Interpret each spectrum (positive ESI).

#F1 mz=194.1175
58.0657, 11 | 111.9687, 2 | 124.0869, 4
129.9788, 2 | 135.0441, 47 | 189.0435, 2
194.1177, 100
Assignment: [M]+ of C11H16NO2; best candidate, uncertain: (4-carboxyphenyl)methyl-trimethylazanium, C[N+](C)(C)Cc1ccc(C(=O)O)cc1. Confidence 0.57. Eluted at 5.4 min.
Chance of each structure for C11H16NO2 [M]+: (4-carboxyphenyl)methyl-trimethylazanium, C[N+](C)(C)Cc1ccc(C(=O)O)cc1 (0.57); (3-carboxyphenyl)methyl-trimethylazanium, C[N+](C)(C)Cc1cccc(C(=O)O)c1 (0.06); not listed (0.37)
Peak assignments: 58.0657 C3H8N+; 135.0441 C8H7O2+; 194.1177 C11H16NO2+ precursor

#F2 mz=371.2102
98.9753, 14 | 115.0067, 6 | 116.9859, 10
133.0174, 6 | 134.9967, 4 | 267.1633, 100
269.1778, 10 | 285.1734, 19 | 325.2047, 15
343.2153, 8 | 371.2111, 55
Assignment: Mass differences fit CH2O2 to 325.2047. Tentative formulas, best first: C16H37O5P2+, score 0.12. Eluted at 5.2 min.

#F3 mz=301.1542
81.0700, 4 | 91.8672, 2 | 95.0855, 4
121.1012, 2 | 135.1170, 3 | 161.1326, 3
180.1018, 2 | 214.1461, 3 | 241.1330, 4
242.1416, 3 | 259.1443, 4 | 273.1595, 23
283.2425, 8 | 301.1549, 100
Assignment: Mass differences fit CO to 273.1595, C2H2O to 259.1443, C2H4O2 to 241.1330. Fragments with one fitting formula: 161.1326 C12H17+, 135.1170 C10H15+, 121.1012 C9H13+, 95.0855 C7H11+, 81.0700 C6H9+. Eluted at 5.5 min.

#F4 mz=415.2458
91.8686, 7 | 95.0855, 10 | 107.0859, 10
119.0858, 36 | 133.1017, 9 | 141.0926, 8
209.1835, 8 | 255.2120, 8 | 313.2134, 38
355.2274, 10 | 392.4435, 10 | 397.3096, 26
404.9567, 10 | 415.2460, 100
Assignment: C23H36NaO5+; most likely C23H36O5 as [M+Na]+. No structure assigned. Confidence 0.73. Eluted at 5.4 min.
Peak assignments: 95.0855 C7H11+; 107.0859 C8H11+; 119.0858 C9H11+; 133.1017 C10H13+; 313.2134 C19H30NaO2+; 355.2274 C23H31O3+; 415.2460 C23H36NaO5+ precursor

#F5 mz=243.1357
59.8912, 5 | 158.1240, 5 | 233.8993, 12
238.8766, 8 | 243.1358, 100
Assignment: Likely inorganic or metal-containing ion. A better scan would help confirm this. Confidence 0.78. Eluted at 5.2 min.

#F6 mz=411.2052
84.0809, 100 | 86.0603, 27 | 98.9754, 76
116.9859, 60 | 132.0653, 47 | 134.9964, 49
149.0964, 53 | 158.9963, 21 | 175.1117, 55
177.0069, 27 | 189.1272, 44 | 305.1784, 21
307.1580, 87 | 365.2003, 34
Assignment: Mass differences fit CH2O2 to 365.2003. Fragments with one fitting formula: 149.0964 C10H13O+, 132.0653 C5H10NO3+, 86.0603 C4H8NO+, 84.0809 C5H10N+. Often a marker: 84.0809 (lysine or pipecolate immonium); isomers are possible. Eluted at 5.3 min.

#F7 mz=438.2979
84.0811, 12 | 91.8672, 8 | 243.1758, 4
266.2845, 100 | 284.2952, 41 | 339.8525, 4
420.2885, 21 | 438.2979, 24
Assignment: Likely the lipid LPE O-16:1 (C21H44NO6P, [M+H]+). Confidence 0.89. Eluted at 5.3 min.
Peak assignments: 84.0811 C5H10N+; 266.2845 C18H36N+; 284.2952 C18H38NO+; 420.2885 C21H43NO5P+; 438.2979 C21H45NO6P+ precursor

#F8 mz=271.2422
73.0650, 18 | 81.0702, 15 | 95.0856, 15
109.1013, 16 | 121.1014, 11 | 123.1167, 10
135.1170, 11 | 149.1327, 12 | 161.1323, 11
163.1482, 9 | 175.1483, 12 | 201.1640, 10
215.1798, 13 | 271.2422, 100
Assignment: The ion is C20H31+. Confidence 1.00. Eluted at 5.4 min.
Peak assignments: 81.0702 C6H9+; 95.0856 C7H11+; 109.1013 C8H13+; 121.1014 C9H13+; 123.1167 C9H15+; 135.1170 C10H15+; 149.1327 C11H17+; 161.1323 C12H17+; 163.1482 C12H19+; 175.1483 C13H19+; 201.1640 C15H21+; 215.1798 C16H23+; 271.2422 C20H31+ precursor

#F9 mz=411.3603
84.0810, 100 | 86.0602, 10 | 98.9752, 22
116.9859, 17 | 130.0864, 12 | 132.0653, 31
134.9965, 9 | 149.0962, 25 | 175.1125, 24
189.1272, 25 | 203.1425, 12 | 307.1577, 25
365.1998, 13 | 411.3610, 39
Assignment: Fragments with one fitting formula: 149.0962 C10H13O+, 132.0653 C5H10NO3+, 130.0864 C6H12NO2+, 86.0602 C4H8NO+, 84.0810 C5H10N+. Often a marker: 84.0810 (lysine or pipecolate immonium); isomers are possible. Eluted at 5.2 min.

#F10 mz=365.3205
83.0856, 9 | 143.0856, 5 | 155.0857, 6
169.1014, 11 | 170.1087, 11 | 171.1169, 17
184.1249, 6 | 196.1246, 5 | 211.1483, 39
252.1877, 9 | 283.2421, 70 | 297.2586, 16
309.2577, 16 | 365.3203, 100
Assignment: Ion formula probably C27H41+. Confidence 0.75. Eluted at 5.4 min.
Chance of each structure: Cc1cc2c(c3c1C(C(C)CCCC(C)C)CC3)CCC1CC(O)CCC21C as [M+H-H2O]+ (0.09); Cc1c2c(cc3c1CCC1(C)C3CCC1C(C)CCCC(C)C)C=CCC2 as [M+H]+ (0.05); not listed (0.86)
Peak assignments: 83.0856 C6H11+; 143.0856 C11H11+; 155.0857 C12H11+; 169.1014 C13H13+; 170.1087 C13H14+•; 171.1169 C13H15+; 211.1483 C16H19+; 252.1877 C19H24+•; 283.2421 C21H31+; 297.2586 C22H33+; 309.2577 C23H33+; 365.3203 C27H41+ precursor

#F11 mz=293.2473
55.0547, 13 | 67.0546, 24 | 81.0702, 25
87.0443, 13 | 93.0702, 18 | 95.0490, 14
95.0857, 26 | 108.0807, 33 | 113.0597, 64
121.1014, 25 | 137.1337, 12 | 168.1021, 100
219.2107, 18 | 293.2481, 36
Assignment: The ion is C19H33O2+. Confidence 0.93. Eluted at 5.3 min.
Peak assignments: 55.0547 C4H7+; 67.0546 C5H7+; 81.0702 C6H9+; 87.0443 C4H7O2+; 93.0702 C7H9+; 95.0490 C6H7O+; 95.0857 C7H11+; 113.0597 C6H9O2+; 121.1014 C9H13+; 219.2107 C16H27+; 293.2481 C19H33O2+ precursor

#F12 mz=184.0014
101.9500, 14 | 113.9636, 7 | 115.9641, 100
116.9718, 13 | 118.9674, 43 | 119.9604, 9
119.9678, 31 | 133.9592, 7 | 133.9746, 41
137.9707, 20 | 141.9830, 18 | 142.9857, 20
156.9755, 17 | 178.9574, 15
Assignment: Likely inorganic or metal-containing ion. Confidence 0.80. Eluted at 5.6 min.

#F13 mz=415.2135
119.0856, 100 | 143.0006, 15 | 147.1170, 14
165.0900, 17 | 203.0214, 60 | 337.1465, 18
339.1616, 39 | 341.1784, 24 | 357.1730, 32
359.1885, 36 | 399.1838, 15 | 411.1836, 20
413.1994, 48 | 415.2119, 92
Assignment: Fragments with one fitting formula: 147.1170 C11H15+, 119.0856 C9H11+. Eluted at 5.6 min.

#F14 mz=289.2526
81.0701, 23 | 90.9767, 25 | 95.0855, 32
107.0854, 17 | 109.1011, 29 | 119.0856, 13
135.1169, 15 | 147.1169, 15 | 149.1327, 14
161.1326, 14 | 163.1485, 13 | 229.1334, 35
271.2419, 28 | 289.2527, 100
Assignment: The ion is C20H33O+. Confidence 1.00. Eluted at 5.5 min.
Peak assignments: 81.0701 C6H9+; 95.0855 C7H11+; 107.0854 C8H11+; 109.1011 C8H13+; 119.0856 C9H11+; 135.1169 C10H15+; 147.1169 C11H15+; 149.1327 C11H17+; 161.1326 C12H17+; 163.1485 C12H19+; 271.2419 C20H31+; 289.2527 C20H33O+ precursor

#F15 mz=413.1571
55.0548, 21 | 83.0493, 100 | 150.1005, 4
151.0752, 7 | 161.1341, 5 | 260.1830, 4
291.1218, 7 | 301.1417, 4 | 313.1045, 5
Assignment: C21H26NaO7+; most likely C21H26O7 as [M+Na]+. No structure assigned. Confidence 0.72. Eluted at 5.7 min.
Peak assignments: 55.0548 C4H7+; 83.0493 C5H7O+; 151.0752 C9H11O2+; 291.1218 C16H19O5+; 301.1417 C16H22NaO4+; 313.1045 C16H18NaO5+

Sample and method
Source: Homo sapiens
Acquired on: Q Exactive
Study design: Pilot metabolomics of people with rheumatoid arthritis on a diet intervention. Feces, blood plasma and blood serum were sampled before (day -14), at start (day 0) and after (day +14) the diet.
Time: 14 days before diet
Clinical group: rheumatoid arthritis
Material: feces
Treatment: Rox diet
Dataset: Pilot Data - Human Rheumatoid arthritis
Accession: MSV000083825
